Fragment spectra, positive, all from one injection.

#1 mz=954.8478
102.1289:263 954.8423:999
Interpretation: Tentative composition C61H112NO6+. Estimated probability 0.72. Elutes at 10.0 min.

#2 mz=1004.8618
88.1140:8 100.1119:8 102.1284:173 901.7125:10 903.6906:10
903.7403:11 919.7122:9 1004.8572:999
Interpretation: Tentative composition C65H114NO6+. A better scan would help confirm this. Estimated probability 0.90. Elutes at 10.1 min.

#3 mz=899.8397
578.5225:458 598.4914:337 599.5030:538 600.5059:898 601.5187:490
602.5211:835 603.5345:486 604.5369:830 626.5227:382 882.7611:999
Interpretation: Tentative composition C59H111O5+. Another ion of the same compound would help confirm this. Elutes at 10.3 min.

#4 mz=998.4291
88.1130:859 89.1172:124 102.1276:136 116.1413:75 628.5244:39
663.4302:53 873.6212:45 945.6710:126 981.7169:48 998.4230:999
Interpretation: By mass alone: 102.1276 C6H16N+, 88.1130 C5H14N+. No confident formula. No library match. Elutes at 10.5 min.

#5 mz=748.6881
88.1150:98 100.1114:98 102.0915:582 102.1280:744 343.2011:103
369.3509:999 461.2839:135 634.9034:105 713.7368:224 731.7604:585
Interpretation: Tentative composition C51H88NO2+. The selected precursor is its M+2 isotope peak. Estimated probability 0.52. Elutes at 10.5 min.

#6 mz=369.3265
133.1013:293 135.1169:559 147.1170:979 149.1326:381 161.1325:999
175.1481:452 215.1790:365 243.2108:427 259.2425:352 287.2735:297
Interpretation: By mass alone: 161.1325 C12H17+, 147.1170 C11H15+, 135.1169 C10H15+. No confident formula. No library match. Elutes at 10.5 min.

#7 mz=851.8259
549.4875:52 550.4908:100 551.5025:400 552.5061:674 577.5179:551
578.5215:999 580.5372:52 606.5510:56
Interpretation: Tentative composition C54H108NO5+. The selected precursor is its M+1 isotope peak. Elutes at 10.6 min.

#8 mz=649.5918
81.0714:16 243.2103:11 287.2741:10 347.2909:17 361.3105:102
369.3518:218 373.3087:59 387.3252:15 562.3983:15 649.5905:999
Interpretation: A weak lead: CE 18:2, C45H76O2, [M+H]+. Estimated probability 0.57. Elutes at 10.7 min.

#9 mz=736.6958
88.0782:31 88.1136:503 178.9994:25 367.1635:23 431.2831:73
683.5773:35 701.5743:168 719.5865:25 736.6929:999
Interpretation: Tentative composition C50H90NO2+. A better scan would help confirm this. Elutes at 10.7 min.

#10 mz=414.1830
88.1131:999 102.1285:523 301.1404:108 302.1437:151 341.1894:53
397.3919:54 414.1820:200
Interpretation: By mass alone: 102.1285 C6H16N+, 88.1131 C5H14N+. No confident formula. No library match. Elutes at 10.8 min.

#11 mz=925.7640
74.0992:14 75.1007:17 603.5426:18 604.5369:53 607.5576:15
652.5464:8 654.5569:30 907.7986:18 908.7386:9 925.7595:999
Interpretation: The ion is C57H106KO6+. Another ion of the same compound would help confirm this. Elutes at 10.9 min.

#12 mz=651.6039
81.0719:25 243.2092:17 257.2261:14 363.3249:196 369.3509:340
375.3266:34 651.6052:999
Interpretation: A weak lead: CE 18:1, C45H78O2, [M+H]+. Estimated probability 0.60. Elutes at 10.9 min.

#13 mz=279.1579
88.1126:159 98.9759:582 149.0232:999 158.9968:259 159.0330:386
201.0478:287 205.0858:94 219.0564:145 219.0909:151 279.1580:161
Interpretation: Reads as calcium adduct ion (CaC10H27N2O4+). Estimated probability 0.73. Elutes at 11.0 min.

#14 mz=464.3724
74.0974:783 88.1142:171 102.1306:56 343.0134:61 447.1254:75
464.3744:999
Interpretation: Tentative composition C28H50NO4+. A better scan would help confirm this. Estimated probability 0.73. Elutes at 11.0 min.

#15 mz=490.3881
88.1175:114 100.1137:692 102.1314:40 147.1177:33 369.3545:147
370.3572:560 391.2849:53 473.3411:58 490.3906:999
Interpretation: The ion is C30H52NO4+. A better scan would help confirm this. Elutes at 11.0 min.

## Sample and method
Organism or sample type: Homo sapiens
This injection: method: reversed-phase LC-MS, positive mode, QTOF; clinical group: healthy control; treatment: rest; material: plasma
Dataset: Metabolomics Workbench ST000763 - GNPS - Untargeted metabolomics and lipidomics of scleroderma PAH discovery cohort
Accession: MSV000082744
